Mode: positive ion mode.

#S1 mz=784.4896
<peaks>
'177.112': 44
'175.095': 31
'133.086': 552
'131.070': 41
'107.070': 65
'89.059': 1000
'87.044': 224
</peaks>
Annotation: Likely HO-PEG17-OH, OCCOCCOCCOCCOCCOCCOCCOCCOCCOCCOCCOCCOCCOCCOCCOCCOCCO (C34H70O18, [M+NH4]+). tR 8.1 min.
Peaks:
  87.044 C4H7O2+
  89.059 C4H9O2+ from *CCOCCO
  107.070 C4H11O3+ from *OCCOCCO
  131.070 C6H11O3+
  133.086 C6H13O3+ from *CCOCCOCCO
  177.112 C8H17O4+ from *CCOCCOCCOCCO
Structure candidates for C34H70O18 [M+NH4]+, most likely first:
  HO-PEG17-OH, OCCOCCOCCOCCOCCOCCOCCOCCOCCOCCOCCOCCOCCOCCOCCOCCOCCO 0.86
  none of these 0.14

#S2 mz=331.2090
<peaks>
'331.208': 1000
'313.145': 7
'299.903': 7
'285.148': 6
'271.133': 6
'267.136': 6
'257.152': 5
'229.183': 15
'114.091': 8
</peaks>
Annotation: Ion formula C15H32NaO6+; adduct and structure open. Another ion of the same compound would help confirm this. tR 8.2 min.

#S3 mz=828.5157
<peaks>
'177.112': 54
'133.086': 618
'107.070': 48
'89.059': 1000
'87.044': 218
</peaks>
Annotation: Tentatively OCCOCCOCCOCCOCCOCCOCCOCCOCCOCCOCCOCCOCCOCCOCCOCCOCCOCCO (C36H74O19, [M+NH4]+). tR 8.2 min.
Peaks:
  87.044 C4H7O2+
  89.059 C4H9O2+
  107.070 C4H11O3+
  133.086 C6H13O3+
  177.112 C8H17O4+
Structure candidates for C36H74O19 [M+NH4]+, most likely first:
  OCCOCCOCCOCCOCCOCCOCCOCCOCCOCCOCCOCCOCCOCCOCCOCCOCCOCCO 0.70
  none of these 0.30

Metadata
Source given for the study: environmental samples
Acquired on: Q Exactive
Study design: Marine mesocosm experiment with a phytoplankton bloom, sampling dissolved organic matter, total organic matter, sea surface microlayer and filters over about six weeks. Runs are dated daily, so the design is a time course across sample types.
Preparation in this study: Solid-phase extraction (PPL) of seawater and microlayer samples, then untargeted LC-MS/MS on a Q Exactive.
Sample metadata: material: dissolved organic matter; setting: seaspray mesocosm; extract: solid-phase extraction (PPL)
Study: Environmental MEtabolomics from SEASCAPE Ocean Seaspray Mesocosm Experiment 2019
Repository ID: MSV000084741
